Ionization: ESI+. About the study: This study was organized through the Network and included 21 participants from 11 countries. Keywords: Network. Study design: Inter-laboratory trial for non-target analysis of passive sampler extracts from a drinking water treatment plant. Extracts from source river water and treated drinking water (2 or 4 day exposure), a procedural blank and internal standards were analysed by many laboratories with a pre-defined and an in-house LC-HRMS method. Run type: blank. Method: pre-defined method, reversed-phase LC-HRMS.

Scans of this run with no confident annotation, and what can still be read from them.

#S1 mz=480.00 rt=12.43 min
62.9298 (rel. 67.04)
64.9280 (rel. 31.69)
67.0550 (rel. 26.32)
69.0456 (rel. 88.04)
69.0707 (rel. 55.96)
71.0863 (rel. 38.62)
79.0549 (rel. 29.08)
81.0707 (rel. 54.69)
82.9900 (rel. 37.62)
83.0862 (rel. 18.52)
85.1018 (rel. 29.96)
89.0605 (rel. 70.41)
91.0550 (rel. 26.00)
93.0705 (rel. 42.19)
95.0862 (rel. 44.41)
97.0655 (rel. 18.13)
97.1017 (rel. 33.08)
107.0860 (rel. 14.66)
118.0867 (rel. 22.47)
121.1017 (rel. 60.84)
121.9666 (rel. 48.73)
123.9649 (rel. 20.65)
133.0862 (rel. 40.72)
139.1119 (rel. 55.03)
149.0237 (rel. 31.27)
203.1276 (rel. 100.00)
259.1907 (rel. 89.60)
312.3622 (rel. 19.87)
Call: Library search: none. No confident formula. Fragments with one fitting formula: 139.1119 C9H15O+, 133.0862 C6H13O3+, 121.1017 C9H13+, 118.0867 C5H12NO2+, 107.0860 C8H11+, 97.1017 C7H13+.

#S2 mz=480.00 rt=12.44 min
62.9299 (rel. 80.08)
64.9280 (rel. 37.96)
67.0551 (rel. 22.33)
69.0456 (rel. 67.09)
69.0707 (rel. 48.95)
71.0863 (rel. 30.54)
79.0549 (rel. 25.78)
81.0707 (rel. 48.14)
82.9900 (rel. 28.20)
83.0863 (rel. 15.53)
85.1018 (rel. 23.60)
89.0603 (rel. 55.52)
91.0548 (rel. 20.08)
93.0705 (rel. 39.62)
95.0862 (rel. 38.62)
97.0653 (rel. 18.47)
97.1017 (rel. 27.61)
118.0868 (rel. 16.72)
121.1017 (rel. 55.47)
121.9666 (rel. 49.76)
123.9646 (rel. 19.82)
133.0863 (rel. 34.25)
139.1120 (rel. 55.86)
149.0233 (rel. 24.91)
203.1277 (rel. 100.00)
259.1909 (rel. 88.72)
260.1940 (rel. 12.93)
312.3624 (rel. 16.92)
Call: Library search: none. No confident formula. Fragments with one fitting formula: 139.1120 C9H15O+, 133.0863 C6H13O3+, 121.1017 C9H13+, 118.0868 C5H12NO2+, 97.0653 C6H9O+.

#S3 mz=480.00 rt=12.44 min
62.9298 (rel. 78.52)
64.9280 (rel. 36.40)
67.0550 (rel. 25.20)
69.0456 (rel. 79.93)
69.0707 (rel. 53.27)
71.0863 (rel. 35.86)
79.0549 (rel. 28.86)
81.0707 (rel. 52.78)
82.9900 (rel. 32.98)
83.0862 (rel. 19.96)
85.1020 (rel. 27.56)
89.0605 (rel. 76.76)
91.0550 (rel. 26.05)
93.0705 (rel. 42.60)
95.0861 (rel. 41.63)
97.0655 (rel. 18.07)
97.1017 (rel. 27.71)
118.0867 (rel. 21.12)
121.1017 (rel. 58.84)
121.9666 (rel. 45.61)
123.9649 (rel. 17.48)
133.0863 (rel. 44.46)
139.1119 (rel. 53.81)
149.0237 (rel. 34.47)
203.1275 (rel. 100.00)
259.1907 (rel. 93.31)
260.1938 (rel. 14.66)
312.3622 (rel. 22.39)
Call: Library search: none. No confident formula. Fragments with one fitting formula: 139.1119 C9H15O+, 133.0863 C6H13O3+, 121.1017 C9H13+, 118.0867 C5H12NO2+, 97.1017 C7H13+.

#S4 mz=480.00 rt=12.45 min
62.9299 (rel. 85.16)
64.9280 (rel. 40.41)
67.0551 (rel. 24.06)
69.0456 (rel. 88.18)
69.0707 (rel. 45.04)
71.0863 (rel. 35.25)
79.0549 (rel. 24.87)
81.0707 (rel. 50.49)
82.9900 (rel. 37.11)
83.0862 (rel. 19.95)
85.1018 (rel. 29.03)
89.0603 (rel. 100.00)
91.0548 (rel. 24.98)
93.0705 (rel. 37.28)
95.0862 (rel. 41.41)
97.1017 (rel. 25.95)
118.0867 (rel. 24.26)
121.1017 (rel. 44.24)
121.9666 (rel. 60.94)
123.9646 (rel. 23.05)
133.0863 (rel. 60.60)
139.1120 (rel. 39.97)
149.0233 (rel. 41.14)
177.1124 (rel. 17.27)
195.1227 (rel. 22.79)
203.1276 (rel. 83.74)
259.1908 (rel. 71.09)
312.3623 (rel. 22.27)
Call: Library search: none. No confident formula. Fragments with one fitting formula: 139.1120 C9H15O+, 133.0863 C6H13O3+, 121.1017 C9H13+, 118.0867 C5H12NO2+.

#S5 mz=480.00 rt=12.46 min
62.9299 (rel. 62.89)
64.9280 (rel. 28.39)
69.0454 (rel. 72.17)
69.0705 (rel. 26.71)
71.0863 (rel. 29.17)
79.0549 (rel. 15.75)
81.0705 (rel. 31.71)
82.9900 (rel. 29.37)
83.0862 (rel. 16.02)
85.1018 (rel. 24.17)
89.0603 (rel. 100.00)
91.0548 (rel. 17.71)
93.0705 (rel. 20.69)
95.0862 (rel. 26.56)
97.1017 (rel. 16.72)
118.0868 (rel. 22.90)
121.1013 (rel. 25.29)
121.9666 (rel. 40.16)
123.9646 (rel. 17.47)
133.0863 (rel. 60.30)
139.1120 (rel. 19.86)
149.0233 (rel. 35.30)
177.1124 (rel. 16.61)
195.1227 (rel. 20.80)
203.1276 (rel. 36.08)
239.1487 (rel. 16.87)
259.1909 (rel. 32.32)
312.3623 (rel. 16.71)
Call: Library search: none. No confident formula. Fragments with one fitting formula: 139.1120 C9H15O+, 133.0863 C6H13O3+, 121.1013 C9H13+, 118.0868 C5H12NO2+, 97.1017 C7H13+.

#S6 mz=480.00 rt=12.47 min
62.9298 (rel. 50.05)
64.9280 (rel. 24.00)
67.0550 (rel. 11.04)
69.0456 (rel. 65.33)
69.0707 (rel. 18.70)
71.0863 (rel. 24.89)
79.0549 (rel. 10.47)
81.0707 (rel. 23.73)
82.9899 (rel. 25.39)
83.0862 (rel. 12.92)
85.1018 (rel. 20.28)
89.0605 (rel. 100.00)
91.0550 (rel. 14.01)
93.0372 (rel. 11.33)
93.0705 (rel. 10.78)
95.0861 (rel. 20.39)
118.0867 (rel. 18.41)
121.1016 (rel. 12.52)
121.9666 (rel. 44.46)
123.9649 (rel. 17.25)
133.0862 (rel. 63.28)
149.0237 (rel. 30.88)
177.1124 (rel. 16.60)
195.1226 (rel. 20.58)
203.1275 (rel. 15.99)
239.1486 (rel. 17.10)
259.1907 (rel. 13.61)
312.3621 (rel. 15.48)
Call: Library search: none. No confident formula. Fragments with one fitting formula: 133.0862 C6H13O3+, 121.1016 C9H13+, 118.0867 C5H12NO2+.

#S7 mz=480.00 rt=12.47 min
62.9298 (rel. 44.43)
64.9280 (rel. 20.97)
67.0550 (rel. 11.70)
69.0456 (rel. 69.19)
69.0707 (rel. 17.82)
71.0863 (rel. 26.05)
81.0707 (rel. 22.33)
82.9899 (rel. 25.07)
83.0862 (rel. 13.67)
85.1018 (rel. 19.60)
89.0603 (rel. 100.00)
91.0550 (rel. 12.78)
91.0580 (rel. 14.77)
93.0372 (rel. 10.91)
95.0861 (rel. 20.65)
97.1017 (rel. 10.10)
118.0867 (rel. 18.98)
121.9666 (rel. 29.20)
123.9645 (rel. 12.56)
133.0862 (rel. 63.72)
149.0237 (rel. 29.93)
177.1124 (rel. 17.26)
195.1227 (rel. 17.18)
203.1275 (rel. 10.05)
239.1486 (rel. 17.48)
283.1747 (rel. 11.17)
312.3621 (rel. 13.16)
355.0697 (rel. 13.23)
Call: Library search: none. No confident formula. Fragments with one fitting formula: 133.0862 C6H13O3+, 118.0867 C5H12NO2+, 97.1017 C7H13+.

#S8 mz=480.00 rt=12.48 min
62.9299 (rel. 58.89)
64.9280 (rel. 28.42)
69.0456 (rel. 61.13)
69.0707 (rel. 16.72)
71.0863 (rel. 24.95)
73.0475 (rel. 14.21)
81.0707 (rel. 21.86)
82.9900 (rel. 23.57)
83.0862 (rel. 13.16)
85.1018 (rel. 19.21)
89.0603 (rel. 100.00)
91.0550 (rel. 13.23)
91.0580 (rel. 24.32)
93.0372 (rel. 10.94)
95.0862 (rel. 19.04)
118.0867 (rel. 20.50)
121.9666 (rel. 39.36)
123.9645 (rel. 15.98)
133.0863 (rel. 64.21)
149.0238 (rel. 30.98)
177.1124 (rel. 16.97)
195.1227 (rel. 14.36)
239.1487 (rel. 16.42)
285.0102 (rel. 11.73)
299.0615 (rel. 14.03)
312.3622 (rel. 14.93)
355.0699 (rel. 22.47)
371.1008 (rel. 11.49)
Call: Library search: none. No confident formula. Fragments with one fitting formula: 133.0863 C6H13O3+, 118.0867 C5H12NO2+.

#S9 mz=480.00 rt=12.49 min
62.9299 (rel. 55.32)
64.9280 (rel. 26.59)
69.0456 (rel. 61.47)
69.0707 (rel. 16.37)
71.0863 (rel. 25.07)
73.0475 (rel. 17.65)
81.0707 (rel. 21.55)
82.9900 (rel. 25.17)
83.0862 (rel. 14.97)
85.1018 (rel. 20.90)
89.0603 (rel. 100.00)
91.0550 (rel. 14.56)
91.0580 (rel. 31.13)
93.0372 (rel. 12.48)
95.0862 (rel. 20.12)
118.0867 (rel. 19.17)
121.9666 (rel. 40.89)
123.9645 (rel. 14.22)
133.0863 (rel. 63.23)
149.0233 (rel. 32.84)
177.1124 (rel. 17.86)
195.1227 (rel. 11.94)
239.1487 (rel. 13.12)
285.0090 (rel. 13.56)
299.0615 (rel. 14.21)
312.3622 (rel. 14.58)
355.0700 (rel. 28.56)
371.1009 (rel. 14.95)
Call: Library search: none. No confident formula. Fragments with one fitting formula: 133.0863 C6H13O3+, 118.0867 C5H12NO2+.

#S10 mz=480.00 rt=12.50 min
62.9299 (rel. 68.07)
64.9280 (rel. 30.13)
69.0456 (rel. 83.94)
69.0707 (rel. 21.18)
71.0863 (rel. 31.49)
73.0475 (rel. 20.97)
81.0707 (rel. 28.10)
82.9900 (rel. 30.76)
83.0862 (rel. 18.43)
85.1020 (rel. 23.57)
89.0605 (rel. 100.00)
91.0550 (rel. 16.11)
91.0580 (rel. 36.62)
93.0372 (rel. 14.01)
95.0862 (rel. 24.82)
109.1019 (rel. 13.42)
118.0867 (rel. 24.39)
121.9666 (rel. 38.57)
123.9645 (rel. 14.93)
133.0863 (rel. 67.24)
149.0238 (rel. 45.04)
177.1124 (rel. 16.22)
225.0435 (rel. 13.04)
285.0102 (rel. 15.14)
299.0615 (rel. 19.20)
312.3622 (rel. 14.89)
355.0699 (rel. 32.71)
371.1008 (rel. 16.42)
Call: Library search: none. No confident formula. Fragments with one fitting formula: 133.0863 C6H13O3+, 118.0867 C5H12NO2+.

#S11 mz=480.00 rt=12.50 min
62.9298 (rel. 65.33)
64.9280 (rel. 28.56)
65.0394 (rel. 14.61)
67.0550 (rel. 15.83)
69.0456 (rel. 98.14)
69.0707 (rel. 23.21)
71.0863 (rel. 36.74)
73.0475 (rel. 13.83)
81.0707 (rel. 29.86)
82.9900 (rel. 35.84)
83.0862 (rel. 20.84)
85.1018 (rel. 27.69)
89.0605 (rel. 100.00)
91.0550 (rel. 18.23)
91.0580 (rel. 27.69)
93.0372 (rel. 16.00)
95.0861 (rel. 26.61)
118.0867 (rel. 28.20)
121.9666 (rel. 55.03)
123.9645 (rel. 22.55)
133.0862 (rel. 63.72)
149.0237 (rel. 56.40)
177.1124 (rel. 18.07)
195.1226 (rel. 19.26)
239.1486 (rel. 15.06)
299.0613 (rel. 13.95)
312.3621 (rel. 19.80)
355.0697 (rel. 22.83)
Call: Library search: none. No confident formula. Fragments with one fitting formula: 133.0862 C6H13O3+, 118.0867 C5H12NO2+.

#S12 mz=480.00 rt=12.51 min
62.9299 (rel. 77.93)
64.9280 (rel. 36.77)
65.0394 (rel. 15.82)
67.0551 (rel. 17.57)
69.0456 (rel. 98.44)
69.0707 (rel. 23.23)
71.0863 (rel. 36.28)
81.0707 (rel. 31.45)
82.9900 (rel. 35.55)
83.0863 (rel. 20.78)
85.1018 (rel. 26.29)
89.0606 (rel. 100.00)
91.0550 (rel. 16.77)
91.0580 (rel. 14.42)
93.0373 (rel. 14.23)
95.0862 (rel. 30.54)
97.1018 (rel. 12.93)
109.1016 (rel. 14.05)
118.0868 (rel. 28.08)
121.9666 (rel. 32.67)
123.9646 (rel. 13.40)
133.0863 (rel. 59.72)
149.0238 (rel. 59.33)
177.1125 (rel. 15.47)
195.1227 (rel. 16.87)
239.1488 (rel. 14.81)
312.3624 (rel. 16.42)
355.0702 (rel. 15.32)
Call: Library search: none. No confident formula. Fragments with one fitting formula: 133.0863 C6H13O3+, 118.0868 C5H12NO2+, 109.1016 C8H13+.

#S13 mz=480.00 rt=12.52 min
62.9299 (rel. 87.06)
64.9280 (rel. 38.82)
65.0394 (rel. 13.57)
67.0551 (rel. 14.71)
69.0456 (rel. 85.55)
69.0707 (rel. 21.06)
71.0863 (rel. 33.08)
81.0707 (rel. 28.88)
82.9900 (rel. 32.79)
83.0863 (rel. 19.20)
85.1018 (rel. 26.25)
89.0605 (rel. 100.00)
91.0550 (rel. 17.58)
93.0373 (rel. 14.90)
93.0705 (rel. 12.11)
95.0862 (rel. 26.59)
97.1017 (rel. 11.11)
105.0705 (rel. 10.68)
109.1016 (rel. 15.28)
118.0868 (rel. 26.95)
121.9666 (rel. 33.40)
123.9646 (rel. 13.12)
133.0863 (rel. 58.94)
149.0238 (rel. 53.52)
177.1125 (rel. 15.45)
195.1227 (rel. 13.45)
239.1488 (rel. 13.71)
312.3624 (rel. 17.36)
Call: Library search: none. No confident formula. Fragments with one fitting formula: 133.0863 C6H13O3+, 118.0868 C5H12NO2+, 109.1016 C8H13+.

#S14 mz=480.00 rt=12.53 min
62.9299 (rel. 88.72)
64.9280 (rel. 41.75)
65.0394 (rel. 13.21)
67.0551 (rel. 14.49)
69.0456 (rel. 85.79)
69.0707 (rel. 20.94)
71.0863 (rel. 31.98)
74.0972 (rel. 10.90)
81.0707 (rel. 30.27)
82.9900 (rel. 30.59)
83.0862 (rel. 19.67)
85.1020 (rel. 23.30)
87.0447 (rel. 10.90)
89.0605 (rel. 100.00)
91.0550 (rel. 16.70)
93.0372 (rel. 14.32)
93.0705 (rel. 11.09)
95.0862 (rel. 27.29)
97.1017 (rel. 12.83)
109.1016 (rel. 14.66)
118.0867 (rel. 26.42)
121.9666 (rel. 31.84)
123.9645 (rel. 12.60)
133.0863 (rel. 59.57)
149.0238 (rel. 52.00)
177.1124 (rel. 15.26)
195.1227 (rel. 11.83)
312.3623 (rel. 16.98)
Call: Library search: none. No confident formula. Fragments with one fitting formula: 133.0863 C6H13O3+, 118.0867 C5H12NO2+, 109.1016 C8H13+, 97.1017 C7H13+.

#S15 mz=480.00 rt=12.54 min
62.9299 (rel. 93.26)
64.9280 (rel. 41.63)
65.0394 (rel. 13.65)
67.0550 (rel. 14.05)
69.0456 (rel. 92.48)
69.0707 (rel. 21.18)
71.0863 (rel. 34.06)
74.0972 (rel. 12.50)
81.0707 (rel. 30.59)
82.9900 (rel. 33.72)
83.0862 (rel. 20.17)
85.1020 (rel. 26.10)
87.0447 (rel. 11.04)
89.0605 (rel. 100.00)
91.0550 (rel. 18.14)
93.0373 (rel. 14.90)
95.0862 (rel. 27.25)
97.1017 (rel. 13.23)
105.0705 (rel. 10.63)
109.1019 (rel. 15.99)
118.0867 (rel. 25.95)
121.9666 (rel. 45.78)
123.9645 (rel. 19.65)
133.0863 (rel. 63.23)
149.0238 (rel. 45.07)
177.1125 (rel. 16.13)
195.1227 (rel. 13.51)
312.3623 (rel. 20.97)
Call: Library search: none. No confident formula. Fragments with one fitting formula: 133.0863 C6H13O3+, 118.0867 C5H12NO2+.
